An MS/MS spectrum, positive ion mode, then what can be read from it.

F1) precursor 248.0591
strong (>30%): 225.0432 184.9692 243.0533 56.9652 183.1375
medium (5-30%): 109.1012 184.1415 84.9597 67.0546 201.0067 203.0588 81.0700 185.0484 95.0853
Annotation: By mass alone: 109.1012 C8H13+, 95.0853 C7H11+, 81.0700 C6H9+, 67.0546 C5H7+. Retention 247 s.

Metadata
Organism: Homo sapiens
Instrument: Q Exactive
Study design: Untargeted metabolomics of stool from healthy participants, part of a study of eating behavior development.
This injection: material: stool; clinical group: healthy; extract: ethanol-water (9:1); method: C18 RP-UHPLC, Q Exactive, positive mode
Dataset: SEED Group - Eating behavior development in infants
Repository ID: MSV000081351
